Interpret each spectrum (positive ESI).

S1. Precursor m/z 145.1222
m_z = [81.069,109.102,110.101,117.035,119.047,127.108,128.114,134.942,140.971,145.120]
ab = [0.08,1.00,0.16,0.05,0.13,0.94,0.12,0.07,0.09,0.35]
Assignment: The ion is C8H17O2+. A better scan would help confirm this. It comes off at 2.0 min.

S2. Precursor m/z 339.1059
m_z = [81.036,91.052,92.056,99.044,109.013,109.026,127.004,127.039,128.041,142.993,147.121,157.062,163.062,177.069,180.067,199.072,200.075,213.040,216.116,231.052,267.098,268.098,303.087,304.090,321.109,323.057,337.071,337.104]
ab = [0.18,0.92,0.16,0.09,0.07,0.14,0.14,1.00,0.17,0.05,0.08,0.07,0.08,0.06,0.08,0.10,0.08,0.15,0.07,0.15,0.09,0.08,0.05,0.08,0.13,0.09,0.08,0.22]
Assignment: Best ion formula, uncertain: C16H19O8+. A better scan would help confirm this. (p = 0.82). It comes off at 2.2 min.
Annotated peaks: 91.052 C7H7+; 99.044 C5H7O2+; 109.013 C2H5O5+; 127.039 C6H7O3+; 177.069 C14H9+; 213.040 C9H9O6+; 303.087 C16H15O6+

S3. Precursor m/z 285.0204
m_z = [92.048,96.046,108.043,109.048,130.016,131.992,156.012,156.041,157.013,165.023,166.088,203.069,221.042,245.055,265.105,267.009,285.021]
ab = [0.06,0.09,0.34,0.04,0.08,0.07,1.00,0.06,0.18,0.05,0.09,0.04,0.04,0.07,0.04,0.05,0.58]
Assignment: Likely Sulfachloropyridazine, Nc1ccc(S(=O)(=O)Nc2ccc(Cl)nn2)cc1 (C10H9ClN4O2S, [M+H]+). Likely class: Benzene and substituted derivatives. (p = 0.79). It comes off at 2.3 min.
Possible structures for C10H9ClN4O2S [M+H]+ (probability): Sulfachloropyridazine, Nc1ccc(S(=O)(=O)Nc2ccc(Cl)nn2)cc1, p=79%; Sulfaclozine, Nc1ccc(S(=O)(=O)Nc2cncc(Cl)n2)cc1, p=5%; something else, p=16%
Annotated peaks: 92.048 C6H6N+ (piece *c1ccc(N)cc1); 96.046 C5H6NO+; 108.043 C6H6NO+; 130.016 C4H5ClN3+ (piece *Nc1ccc(Cl)nn1); 156.012 C6H6NO2S+ (piece *S(=O)(=O)c1ccc(N)cc1); 267.009 C10H8ClN4OS+; 285.021 C10H10ClN4O2S+ precursor

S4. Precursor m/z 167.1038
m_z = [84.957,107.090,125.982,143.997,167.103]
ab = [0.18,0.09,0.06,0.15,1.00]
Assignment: Reads as siloxane background ion. A better scan would help confirm this. (p = 0.93). It comes off at 2.3 min.

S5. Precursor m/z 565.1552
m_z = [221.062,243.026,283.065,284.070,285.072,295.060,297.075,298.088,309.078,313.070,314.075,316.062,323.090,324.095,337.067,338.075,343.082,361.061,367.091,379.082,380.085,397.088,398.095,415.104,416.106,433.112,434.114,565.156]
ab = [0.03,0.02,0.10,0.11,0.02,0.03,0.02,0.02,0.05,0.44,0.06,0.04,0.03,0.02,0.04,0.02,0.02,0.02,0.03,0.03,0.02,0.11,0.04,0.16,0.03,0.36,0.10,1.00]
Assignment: Tentatively O=c1cc(-c2ccc(O)cc2)oc2c(C3OC(CO)C(O)C(O)C3OC3OC(CO)C(O)C3O)c(O)cc(O)c12 or a related isomer (C26H28O14, [M+H]+). Likely class: Flavonoids. (p = 0.52). It comes off at 2.3 min.
Possible structures for C26H28O14 [M+H]+ (probability): Isovitexin 2''-O-arabinoside, O=c1cc(-c2ccc(O)cc2)oc2cc(O)c(C3OC(CO)C(O)C(O)C3OC3OCC(O)C(O)C3O)c(O)c12, p=10%; O=c1cc(-c2ccc(O)cc2)oc2c(C3OC(CO)C(O)C(O)C3OC3OCC(O)C(O)C3O)c(O)cc(O)c12, p=6%; O=c1cc(-c2ccc(O)cc2)oc2c(C3OC(CO)C(O)C(O)C3OC3OC(CO)C(O)C3O)c(O)cc(O)c12, p=4%; something else, p=80%
Annotated peaks: 243.026 C13H7O5+; 283.065 C9H15O10+; 295.060 C17H11O5+; 297.075 C17H13O5+; 309.078 C11H17O10+; 313.070 C17H13O6+; 323.090 C19H15O5+; 337.067 C19H13O6+; 343.082 C18H15O7+; 361.061 C10H17O14+; 379.082 C14H19O12+; 397.088 C21H17O8+; 433.112 C21H21O10+; 565.156 C26H29O14+ precursor

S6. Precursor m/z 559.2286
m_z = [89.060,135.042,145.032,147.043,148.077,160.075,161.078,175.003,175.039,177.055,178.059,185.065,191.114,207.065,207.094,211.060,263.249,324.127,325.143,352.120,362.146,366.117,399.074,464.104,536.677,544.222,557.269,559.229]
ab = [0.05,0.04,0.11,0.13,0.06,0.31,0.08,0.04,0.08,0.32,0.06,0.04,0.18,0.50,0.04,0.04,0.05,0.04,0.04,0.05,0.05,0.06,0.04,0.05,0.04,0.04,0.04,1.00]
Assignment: Ion C28H35N2O10+, likely [M+H]+ of C28H34N2O10; structure open. A better scan would help confirm this. (p = 0.75). It comes off at 2.4 min.
Possible structures for C28H34N2O10 [M+H]+ (probability): CNCCc1c[nH]c2ccc(OC3OC(COC(=O)C=Cc4cc(OC)c(O)c(OC)c4)C(O)C(O)C3O)cc12 (in silico), p=12%; something else, p=88%
Annotated peaks: 89.060 C4H9O2+; 135.042 C8H7O2+; 147.043 C9H7O2+; 160.075 C10H10NO+; 175.039 C10H7O3+; 177.055 C10H9O3+; 185.065 C5H13O7+; 207.065 C11H11O4+; 211.060 C10H11O5+; 324.127 C12H22NO9+; 325.143 C20H21O4+; 352.120 C13H22NO10+; 366.117 C17H20NO8+

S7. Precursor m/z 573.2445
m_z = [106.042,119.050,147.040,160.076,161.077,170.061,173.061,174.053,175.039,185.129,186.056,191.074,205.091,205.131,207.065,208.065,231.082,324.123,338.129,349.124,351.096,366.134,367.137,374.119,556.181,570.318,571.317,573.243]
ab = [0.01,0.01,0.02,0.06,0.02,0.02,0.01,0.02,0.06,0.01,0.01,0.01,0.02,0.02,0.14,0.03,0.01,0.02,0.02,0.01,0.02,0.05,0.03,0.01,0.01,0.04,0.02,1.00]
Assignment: Best ion formula, uncertain: C29H37N2O10+. A better scan would help confirm this. (p = 0.73). It comes off at 2.4 min.
Annotated peaks: 119.050 C8H7O+; 147.040 C4H7N2O4+; 160.076 C10H10NO+; 173.061 C11H9O2+; 174.053 C10H8NO2+; 175.039 C10H7O3+; 185.129 C9H17N2O2+; 207.065 C11H11O4+; 324.123 C19H18NO4+; 351.096 C19H15N2O5+; 366.134 C21H20NO5+; 367.137 C18H23O8+; 573.243 C29H37N2O10+ precursor

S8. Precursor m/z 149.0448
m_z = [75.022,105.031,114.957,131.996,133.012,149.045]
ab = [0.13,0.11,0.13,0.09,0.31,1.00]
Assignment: The ion is C6H13S2+. A better scan would help confirm this. It comes off at 2.4 min.

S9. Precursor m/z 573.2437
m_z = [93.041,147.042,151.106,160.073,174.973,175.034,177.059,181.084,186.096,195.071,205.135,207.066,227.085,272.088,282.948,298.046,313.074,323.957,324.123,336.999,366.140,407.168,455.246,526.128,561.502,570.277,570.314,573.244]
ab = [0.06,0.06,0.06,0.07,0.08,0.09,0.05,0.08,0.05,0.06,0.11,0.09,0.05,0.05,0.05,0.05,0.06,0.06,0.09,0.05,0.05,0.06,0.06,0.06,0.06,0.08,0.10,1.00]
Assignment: Best ion formula, uncertain: C29H37N2O10+. A better scan would help confirm this. (p = 0.73). It comes off at 2.4 min.
Annotated peaks: 147.042 C9H7O2+; 151.106 C5H15N2O3+; 174.973 CH3O10+; 175.034 C5H7N2O5+; 181.084 C10H13O3+; 205.135 C12H17N2O+; 324.123 C19H18NO4+; 366.140 C14H24NO10+; 573.244 C29H37N2O10+ precursor

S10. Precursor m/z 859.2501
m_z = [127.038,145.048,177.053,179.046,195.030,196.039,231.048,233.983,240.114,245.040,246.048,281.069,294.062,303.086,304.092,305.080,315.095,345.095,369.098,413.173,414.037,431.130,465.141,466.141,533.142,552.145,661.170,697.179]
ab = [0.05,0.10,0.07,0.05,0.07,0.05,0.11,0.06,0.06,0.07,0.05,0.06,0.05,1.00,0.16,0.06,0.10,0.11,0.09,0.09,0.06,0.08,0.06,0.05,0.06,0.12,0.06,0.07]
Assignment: Best ion formula, uncertain: C37H47O23+. A better scan would help confirm this. (p = 0.81). It comes off at 2.5 min.
Annotated peaks: 127.038 C6H7O3+; 145.048 C6H9O4+; 177.053 C10H9O3+; 231.048 C9H11O7+; 303.086 C16H15O6+; 305.080 C19H13O4+; 345.095 C18H17O7+; 413.173 C27H25O4+; 661.170 C31H33O16+

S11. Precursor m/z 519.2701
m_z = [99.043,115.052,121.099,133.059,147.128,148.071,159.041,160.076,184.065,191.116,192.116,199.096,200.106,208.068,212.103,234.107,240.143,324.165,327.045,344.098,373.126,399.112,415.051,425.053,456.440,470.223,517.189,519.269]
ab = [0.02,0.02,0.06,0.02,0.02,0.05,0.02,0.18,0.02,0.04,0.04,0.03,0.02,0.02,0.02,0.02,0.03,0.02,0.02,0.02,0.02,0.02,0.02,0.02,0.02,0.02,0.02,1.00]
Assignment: Ion C27H39N2O8+, likely [M+H]+ of C27H38N2O8; structure open. A better scan would help confirm this. (p = 0.72). It comes off at 2.6 min.
Annotated peaks: 99.043 C5H7O2+; 115.052 C9H7+; 160.076 C10H10NO+; 191.116 C11H15N2O+; 199.096 C10H15O4+; 200.106 C13H14NO+; 240.143 C9H22NO6+; 324.165 C13H26NO8+; 373.126 C20H21O7+; 519.269 C27H39N2O8+ precursor

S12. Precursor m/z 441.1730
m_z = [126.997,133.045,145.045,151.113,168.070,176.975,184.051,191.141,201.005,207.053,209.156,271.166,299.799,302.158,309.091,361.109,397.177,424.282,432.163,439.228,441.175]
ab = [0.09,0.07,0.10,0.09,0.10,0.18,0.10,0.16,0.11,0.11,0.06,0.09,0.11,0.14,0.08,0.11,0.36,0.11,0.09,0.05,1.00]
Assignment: Best ion formula, uncertain: C19H30NaO10+. A better scan would help confirm this. It comes off at 2.6 min.

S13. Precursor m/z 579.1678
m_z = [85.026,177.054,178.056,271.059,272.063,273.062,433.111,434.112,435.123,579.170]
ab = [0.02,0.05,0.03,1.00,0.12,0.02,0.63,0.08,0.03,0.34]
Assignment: Tentatively Isorhoifolin, CC1OC(OCC2OC(Oc3cc(O)c4c(=O)cc(-c5ccc(O)cc5)oc4c3)C(O)C(O)C2O)C(O)C(O)C1O or a related isomer (C27H30O14, [M+H]+). (p = 0.68). It comes off at 2.7 min.
Possible structures for C27H30O14 [M+H]+ (probability): Isorhoifolin, CC1OC(OCC2OC(Oc3cc(O)c4c(=O)cc(-c5ccc(O)cc5)oc4c3)C(O)C(O)C2O)C(O)C(O)C1O, p=68%; something else, p=32%
Annotated peaks: 177.054 C10H9O3+; 271.059 C15H11O5+; 433.111 C21H21O10+

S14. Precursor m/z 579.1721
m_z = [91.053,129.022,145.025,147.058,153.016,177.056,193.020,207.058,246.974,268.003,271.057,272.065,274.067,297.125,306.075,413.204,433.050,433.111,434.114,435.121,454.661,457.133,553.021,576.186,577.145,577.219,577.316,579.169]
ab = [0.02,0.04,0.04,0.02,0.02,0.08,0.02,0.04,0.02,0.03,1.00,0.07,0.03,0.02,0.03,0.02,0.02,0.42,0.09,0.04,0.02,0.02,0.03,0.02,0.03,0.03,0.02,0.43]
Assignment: Tentatively Isorhoifolin, CC1OC(OCC2OC(Oc3cc(O)c4c(=O)cc(-c5ccc(O)cc5)oc4c3)C(O)C(O)C2O)C(O)C(O)C1O or a related isomer (C27H30O14, [M+H]+). (p = 0.65). It comes off at 2.7 min.
Possible structures for C27H30O14 [M+H]+ (probability): Isorhoifolin, CC1OC(OCC2OC(Oc3cc(O)c4c(=O)cc(-c5ccc(O)cc5)oc4c3)C(O)C(O)C2O)C(O)C(O)C1O, p=65%; something else, p=35%
Annotated peaks: 177.056 C10H9O3+; 271.057 C15H11O5+; 433.111 C21H21O10+; 579.169 C27H31O14+ precursor

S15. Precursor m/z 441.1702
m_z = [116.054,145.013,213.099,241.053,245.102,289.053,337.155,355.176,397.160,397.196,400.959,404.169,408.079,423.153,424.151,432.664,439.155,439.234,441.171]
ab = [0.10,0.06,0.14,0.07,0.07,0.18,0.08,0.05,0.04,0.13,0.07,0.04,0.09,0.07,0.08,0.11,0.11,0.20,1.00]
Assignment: Best ion formula, uncertain: C19H30NaO10+. A better scan would help confirm this. It comes off at 2.7 min.

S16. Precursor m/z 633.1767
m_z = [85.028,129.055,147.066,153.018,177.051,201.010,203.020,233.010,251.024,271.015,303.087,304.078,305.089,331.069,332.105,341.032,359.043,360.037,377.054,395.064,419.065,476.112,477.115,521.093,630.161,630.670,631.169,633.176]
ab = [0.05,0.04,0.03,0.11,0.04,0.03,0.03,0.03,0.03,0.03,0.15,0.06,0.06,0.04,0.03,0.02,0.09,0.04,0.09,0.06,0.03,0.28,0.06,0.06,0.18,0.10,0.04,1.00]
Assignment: Likely Neohesperidin, COc1ccc(C2CC(=O)c3c(O)cc(OC4OC(CO)C(O)C(O)C4OC4OC(C)C(O)C(O)C4O)cc3O2)cc1O or a close isomer (C28H34O15, [M+Na]+). A better scan would help confirm this. (p = 0.81). It comes off at 2.8 min.
Possible structures for C28H34O15 [M+Na]+ (probability): Hesperidin, COc1ccc(C2CC(=O)c3c(O)cc(OC4OC(COC5OC(C)C(O)C(O)C5O)C(O)C(O)C4O)cc3O2)cc1O, p=17%; Clematin, COc1cc(C2CC(=O)c3c(O)cc(OC4OC(COC5OC(C)C(O)C(O)C5O)C(O)C(O)C4O)cc3O2)ccc1O, p=8%; Neohesperidin, COc1ccc(C2CC(=O)c3c(O)cc(OC4OC(CO)C(O)C(O)C4OC4OC(C)C(O)C(O)C4O)cc3O2)cc1O, p=5%; COc1ccc(C2CC(=O)c3c(O)cc(OC4OCC(O)(COC5OC(C)C(O)C(O)C5O)C(O)C4O)cc3O2)cc1O, p=4%; COc1ccc(C2CC(=O)c3c(O)cc(OC4OC(C(O)C5OC(C)C(O)C(O)C5O)C(O)C(O)C4O)cc3O2)cc1O, p=4%; something else, p=62%
Annotated peaks: 85.028 C4H5O2+; 129.055 C6H9O3+; 147.066 C6H11O4+; 153.018 C7H5O4+; 177.051 C8H10NaO3+; 251.024 C4H11O12+; 303.087 C16H15O6+

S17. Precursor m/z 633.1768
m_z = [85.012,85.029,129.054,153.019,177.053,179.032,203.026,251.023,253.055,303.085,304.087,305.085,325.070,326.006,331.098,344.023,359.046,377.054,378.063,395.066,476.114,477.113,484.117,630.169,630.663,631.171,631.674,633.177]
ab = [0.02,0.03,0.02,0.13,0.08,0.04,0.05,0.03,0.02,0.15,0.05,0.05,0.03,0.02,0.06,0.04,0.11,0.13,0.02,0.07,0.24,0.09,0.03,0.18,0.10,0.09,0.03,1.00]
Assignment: Likely COc1cc(C2CC(=O)c3c(O)cc(OC4OC(CO)C(O)C(O)C4OC4OC(C)C(O)C(O)C4O)cc3O2)ccc1O or a close isomer (C28H34O15, [M+Na]+). (p = 0.80). It comes off at 2.8 min.
Possible structures for C28H34O15 [M+Na]+ (probability): Hesperidin, COc1ccc(C2CC(=O)c3c(O)cc(OC4OC(COC5OC(C)C(O)C(O)C5O)C(O)C(O)C4O)cc3O2)cc1O, p=30%; Neohesperidin, COc1ccc(C2CC(=O)c3c(O)cc(OC4OC(CO)C(O)C(O)C4OC4OC(C)C(O)C(O)C4O)cc3O2)cc1O, p=9%; Clematin, COc1cc(C2CC(=O)c3c(O)cc(OC4OC(COC5OC(C)C(O)C(O)C5O)C(O)C(O)C4O)cc3O2)ccc1O, p=7%; COc1cc(C2CC(=O)c3c(O)cc(OC4OC(CO)C(O)C(O)C4OC4OC(C)C(O)C(O)C4O)cc3O2)ccc1O, p=5%; COc1ccc(C=CC(=O)c2c(O)cc(OC3OC(CO)C(O)C(O)C3OC3OC(C)C(O)C(O)C3O)cc2O)cc1O, p=4%; something else, p=45%
Annotated peaks: 85.029 C4H5O2+; 129.054 C6H9O3+; 153.019 C7H5O4+; 251.023 C4H11O12+; 253.055 C8H13O9+; 359.046 C10H15O14+; 477.113 C26H21O9+

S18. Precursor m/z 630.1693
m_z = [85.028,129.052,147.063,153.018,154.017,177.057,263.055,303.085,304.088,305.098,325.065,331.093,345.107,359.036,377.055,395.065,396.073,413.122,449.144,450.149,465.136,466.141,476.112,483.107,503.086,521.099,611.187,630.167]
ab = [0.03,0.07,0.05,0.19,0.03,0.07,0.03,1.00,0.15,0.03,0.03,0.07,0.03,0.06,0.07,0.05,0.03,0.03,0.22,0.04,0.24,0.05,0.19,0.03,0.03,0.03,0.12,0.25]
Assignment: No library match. Ranked ion formulas (unconfirmed): C26H32NO17+, score 0.16. It comes off at 2.8 min.

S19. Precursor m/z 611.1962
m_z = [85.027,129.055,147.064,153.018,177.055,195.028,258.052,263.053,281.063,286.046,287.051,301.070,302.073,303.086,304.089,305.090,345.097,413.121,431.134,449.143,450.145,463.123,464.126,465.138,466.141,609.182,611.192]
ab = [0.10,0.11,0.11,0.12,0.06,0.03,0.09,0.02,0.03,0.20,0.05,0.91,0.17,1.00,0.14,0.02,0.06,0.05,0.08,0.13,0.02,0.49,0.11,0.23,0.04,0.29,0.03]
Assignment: Likely Hesperidin, COc1ccc(C2CC(=O)c3c(O)cc(OC4OC(COC5OC(C)C(O)C(O)C5O)C(O)C(O)C4O)cc3O2)cc1O or a close isomer (C28H34O15, [M+H]+). Likely class: Flavonoids. (p = 0.82). It comes off at 2.8 min.
Possible structures for C28H34O15 [M+H]+ (probability): Hesperidin, COc1ccc(C2CC(=O)c3c(O)cc(OC4OC(COC5OC(C)C(O)C(O)C5O)C(O)C(O)C4O)cc3O2)cc1O, p=35%; Neohesperidin, COc1ccc(C2CC(=O)c3c(O)cc(OC4OC(CO)C(O)C(O)C4OC4OC(C)C(O)C(O)C4O)cc3O2)cc1O, p=4%; Clematin, COc1cc(C2CC(=O)c3c(O)cc(OC4OC(COC5OC(C)C(O)C(O)C5O)C(O)C(O)C4O)cc3O2)ccc1O, p=4%; COc1ccc(C=CC(=O)c2c(O)cc(OC3OC(CO)C(O)C(O)C3OC3OC(C)C(O)C(O)C3O)cc2O)cc1O, p=4%; something else, p=53%
Annotated peaks: 85.027 C4H5O2+; 129.055 C6H9O3+; 147.064 C6H11O4+; 153.018 C7H5O4+; 177.055 C10H9O3+; 301.070 C16H13O6+; 303.086 C16H15O6+; 345.097 C18H17O7+; 413.121 C22H21O8+; 431.134 C22H23O9+; 449.143 C22H25O10+; 463.123 C22H23O11+; 465.138 C22H25O11+; 611.192 C28H35O15+ precursor

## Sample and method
Organism: Citrus sinensis
Mass spectrometer: maXis 4G
Run details: extract: ethanol (100%); material: leaf
Project: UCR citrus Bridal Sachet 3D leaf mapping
Tags: citrus, orange, HLB, greening, leaf
